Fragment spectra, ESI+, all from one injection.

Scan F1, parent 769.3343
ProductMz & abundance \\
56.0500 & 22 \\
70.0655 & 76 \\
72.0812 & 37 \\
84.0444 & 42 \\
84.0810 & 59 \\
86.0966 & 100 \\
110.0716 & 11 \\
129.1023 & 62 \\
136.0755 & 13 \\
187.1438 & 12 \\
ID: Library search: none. Formula: undetermined. Fragments with one fitting formula: 129.1023 C6H13N2O+, 110.0716 C5H8N3+, 86.0966 C5H12N+, 84.0810 C5H10N+, 84.0444 C4H6NO+, 72.0812 C4H10N+, 70.0655 C4H8N+, 56.0500 C3H6N+. Elutes at 6.2 min.

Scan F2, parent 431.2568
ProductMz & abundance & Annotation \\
69.0704 & 22 & C5H9+ \\
81.0699 & 46 & C6H9+ \\
95.0855 & 51 & C7H11+ \\
109.1012 & 28 & C8H13+ \\
116.0168 & 38 & C4H6NOS+ \\
133.1011 & 22 & C10H13+ \\
144.0119 & 39 & C5H6NO2S+ \\
162.0221 & 100 & C5H8NO3S+ \\
217.1958 & 29 & C16H25+ \\
235.2062 & 54 & C16H27O+ \\
ID: Best ion formula, uncertain: C21H39N2O5S+. Confidence 0.73. Elutes at 5.4 min.
Possible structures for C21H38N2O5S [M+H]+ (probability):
  CCCCCCCCCCCCC=CC(SCC(N)C(=O)NCC(=O)O)C(=O)O (0.23)
  something else (0.77)

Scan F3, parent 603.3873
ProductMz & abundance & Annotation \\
104.1068 & 8 &  \\
114.9727 & 6 &  \\
145.9710 & 5 &  \\
163.0012 & 10 & C6H4NaO4+ \\
181.0109 & 5 & C6H6NaO5+ \\
194.9363 & 6 &  \\
199.0217 & 100 & C6H8NaO6+ \\
217.0319 & 21 & C6H10NaO7+ \\
236.9894 & 6 &  \\
603.3874 & 26 & C33H56NaO8+ (precursor) \\
ID: Likely formula C33H56O8 ([M+Na]+, ion C33H56NaO8+). Another ion of the same compound would help confirm this. Confidence 0.71. Elutes at 6.4 min.

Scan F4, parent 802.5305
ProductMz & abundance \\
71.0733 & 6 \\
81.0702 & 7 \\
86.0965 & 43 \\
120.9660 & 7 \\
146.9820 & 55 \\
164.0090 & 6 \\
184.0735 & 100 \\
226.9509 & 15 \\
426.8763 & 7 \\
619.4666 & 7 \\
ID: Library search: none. Formula: undetermined. Fragments with one fitting formula: 86.0965 C5H12N+, 81.0702 C6H9+. Elutes at 8.9 min.

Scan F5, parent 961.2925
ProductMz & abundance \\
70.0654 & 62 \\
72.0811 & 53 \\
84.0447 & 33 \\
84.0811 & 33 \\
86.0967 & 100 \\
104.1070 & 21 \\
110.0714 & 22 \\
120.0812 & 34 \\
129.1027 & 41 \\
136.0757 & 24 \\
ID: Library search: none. Formula: undetermined. Fragments with one fitting formula: 136.0757 C8H10NO+, 129.1027 C6H13N2O+, 120.0812 C8H10N+, 110.0714 C5H8N3+, 104.1070 C5H14NO+, 86.0967 C5H12N+, 84.0811 C5H10N+, 84.0447 C4H6NO+, 72.0811 C4H10N+, 70.0654 C4H8N+. Elutes at 5.9 min.

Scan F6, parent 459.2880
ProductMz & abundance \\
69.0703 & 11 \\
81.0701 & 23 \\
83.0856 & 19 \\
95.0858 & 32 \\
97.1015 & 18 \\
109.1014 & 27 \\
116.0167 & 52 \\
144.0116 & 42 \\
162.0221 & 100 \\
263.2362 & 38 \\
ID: Best ion formula, uncertain: C26H44KO4+. Another ion of the same compound would help confirm this. Much of the strong signal is not assigned to this ion. Elutes at 5.9 min.

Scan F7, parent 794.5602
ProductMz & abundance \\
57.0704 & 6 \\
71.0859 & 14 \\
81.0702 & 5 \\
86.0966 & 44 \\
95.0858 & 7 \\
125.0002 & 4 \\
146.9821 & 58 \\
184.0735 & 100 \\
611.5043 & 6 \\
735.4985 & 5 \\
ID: Best ion formula, uncertain: C45H79NO8P+. Elutes at 7.9 min.

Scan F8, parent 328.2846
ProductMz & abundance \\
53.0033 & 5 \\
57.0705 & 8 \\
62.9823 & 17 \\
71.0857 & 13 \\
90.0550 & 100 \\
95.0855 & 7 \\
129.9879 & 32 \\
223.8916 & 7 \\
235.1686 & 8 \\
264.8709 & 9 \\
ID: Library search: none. Formula: undetermined. Fragments with one fitting formula: 95.0855 C7H11+, 90.0550 C3H8NO2+, 71.0857 C5H11+, 57.0705 C4H9+. Elutes at 7.5 min.

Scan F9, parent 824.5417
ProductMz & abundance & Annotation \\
86.0965 & 37 & C5H12N+ \\
95.0854 & 13 & C7H11+ \\
104.1072 & 11 & C5H14NO+ \\
146.9820 & 100 &  \\
184.0734 & 49 & C5H15NO4P+ \\
305.9794 & 12 &  \\
450.0441 & 8 &  \\
573.4902 & 11 & C37H65O4+ \\
756.5473 & 15 &  \\
ID: Ion formula C45H79NO10P+; adduct and structure open. This scan alone may not settle the call. Confidence 0.92. Elutes at 9.0 min.

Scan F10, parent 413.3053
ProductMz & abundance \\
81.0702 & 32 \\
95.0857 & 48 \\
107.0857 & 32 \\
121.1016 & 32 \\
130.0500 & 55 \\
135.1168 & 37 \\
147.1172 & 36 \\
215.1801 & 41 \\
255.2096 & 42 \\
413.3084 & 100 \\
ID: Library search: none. Formula: undetermined. Fragments with one fitting formula: 147.1172 C11H15+, 135.1168 C10H15+, 130.0500 C5H8NO3+, 121.1016 C9H13+, 107.0857 C8H11+, 95.0857 C7H11+, 81.0702 C6H9+. Elutes at 6.0 min.
